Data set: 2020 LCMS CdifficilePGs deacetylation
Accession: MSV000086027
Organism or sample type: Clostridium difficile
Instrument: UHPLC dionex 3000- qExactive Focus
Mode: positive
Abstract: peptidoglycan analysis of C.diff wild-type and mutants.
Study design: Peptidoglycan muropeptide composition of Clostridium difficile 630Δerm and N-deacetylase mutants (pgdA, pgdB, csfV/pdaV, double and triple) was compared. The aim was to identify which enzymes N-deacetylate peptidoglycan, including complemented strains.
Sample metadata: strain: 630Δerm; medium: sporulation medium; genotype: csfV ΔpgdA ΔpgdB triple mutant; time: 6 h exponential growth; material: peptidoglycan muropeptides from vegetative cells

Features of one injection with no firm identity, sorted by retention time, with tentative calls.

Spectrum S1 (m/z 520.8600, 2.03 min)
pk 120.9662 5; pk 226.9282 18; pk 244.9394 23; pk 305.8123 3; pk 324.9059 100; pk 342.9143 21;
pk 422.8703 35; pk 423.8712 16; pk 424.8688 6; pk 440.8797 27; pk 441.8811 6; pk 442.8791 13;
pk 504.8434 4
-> Reads as inorganic or metal-containing ion.

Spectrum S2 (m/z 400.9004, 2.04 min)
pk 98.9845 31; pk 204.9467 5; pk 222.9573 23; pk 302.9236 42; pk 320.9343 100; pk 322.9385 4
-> Reads as inorganic or metal-containing ion.

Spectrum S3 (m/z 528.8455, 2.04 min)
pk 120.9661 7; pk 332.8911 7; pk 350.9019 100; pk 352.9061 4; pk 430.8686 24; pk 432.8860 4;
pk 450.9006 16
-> Reads as inorganic or metal-containing ion.

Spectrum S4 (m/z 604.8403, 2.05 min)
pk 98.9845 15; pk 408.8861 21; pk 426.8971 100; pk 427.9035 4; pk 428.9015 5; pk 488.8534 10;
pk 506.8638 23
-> Reads as inorganic or metal-containing ion.

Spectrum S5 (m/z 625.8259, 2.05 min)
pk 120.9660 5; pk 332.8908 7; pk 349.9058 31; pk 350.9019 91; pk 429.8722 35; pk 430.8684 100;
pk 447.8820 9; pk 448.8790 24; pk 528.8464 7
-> Reads as inorganic or metal-containing ion.

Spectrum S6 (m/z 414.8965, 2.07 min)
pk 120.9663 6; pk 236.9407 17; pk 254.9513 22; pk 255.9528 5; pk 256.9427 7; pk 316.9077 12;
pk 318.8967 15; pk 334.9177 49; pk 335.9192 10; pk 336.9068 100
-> Reads as inorganic or metal-containing ion.

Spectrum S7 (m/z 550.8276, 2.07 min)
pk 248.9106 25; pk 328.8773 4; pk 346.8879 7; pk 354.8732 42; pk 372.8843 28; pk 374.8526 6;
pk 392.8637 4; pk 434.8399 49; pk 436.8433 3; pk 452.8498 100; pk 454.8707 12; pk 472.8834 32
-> Reads as inorganic or metal-containing ion.

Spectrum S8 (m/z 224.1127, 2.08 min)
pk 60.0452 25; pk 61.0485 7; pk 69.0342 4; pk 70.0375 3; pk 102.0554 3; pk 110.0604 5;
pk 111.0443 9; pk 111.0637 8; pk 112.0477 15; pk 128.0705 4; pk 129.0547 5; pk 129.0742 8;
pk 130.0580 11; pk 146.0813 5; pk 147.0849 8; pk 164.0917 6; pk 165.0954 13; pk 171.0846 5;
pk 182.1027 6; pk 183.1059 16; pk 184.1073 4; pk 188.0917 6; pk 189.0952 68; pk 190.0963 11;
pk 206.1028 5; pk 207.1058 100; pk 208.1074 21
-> Low-mass fragments fit 146.0813 C6H12NO3+.

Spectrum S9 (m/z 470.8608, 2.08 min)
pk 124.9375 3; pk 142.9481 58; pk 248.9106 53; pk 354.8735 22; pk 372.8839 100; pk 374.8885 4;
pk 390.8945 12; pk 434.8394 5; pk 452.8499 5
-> Reads as inorganic or metal-containing ion.

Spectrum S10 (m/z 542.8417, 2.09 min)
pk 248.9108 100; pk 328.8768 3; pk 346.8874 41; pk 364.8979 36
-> Reads as inorganic or metal-containing ion.

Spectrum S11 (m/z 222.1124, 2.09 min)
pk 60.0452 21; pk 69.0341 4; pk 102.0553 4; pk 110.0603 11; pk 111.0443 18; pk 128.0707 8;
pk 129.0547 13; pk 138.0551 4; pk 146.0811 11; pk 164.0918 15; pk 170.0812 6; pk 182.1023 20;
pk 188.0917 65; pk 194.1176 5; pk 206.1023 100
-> Low-mass fragments fit 170.0812 C8H12NO3+, 129.0547 C6H9O3+, 128.0707 C6H10NO2+, 111.0443 C6H7O2+, 110.0603 C6H8NO+.

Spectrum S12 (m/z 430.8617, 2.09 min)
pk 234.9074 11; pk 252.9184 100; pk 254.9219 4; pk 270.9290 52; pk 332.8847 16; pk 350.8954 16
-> Reads as inorganic or metal-containing ion.

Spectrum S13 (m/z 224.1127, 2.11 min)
pk 60.0452 28 <C2H6NO+>; pk 69.0342 6 <C4H5O+>; pk 83.0497 4 <C5H7O+>; pk 102.0555 4 <C4H8NO2+>; pk 110.0604 10 <C6H8NO+>; pk 111.0444 22 <C6H7O2+>;
pk 128.0708 10 <C6H10NO2+>; pk 129.0548 15 <C6H9O3+>; pk 146.0812 14 <C6H12NO3+>; pk 164.0918 17 <C6H14NO4+>; pk 170.0813 5 <C8H12NO3+>; pk 182.1024 23 <C6H16NO5+>;
pk 188.0917 65 <C8H14NO4+>; pk 189.0948 8; pk 206.1023 100 <C8H16NO5+>; pk 207.1058 13; pk 224.1128 47 <C8H18NO6+ precursor>
-> Likely formula C8H17NO6 ([M+H]+, ion C8H18NO6+).

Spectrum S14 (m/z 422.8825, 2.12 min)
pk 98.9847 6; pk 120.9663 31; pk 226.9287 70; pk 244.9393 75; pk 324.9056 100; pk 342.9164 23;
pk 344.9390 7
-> Reads as inorganic or metal-containing ion.

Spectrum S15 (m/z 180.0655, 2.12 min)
pk 105.0340 4 <C7H5O+>; pk 106.0655 7 <C7H8N+>; pk 108.0447 73 <C6H6NO+>; pk 109.0481 7; pk 134.0601 29 <C8H8NO+>; pk 135.0636 3;
pk 152.0706 100 <C8H10NO2+>; pk 153.0741 12; pk 180.0655 45 <C9H10NO3+ precursor>
-> Likely formula C9H9NO3 ([M+H]+, ion C9H10NO3+).

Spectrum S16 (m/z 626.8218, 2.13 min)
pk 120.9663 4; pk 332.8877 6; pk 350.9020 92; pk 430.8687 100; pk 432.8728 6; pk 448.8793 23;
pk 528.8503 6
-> Reads as inorganic or metal-containing ion.

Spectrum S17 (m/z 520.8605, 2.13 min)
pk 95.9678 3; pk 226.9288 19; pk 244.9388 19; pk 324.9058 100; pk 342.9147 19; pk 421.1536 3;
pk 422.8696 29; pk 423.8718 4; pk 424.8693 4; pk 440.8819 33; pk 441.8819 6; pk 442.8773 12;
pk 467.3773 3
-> Reads as inorganic or metal-containing ion.

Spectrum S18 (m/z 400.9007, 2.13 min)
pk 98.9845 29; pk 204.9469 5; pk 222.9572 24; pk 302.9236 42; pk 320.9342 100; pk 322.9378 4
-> Reads as inorganic or metal-containing ion.

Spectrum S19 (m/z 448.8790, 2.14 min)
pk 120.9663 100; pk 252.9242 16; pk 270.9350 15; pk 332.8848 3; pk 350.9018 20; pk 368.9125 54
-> Reads as inorganic or metal-containing ion.
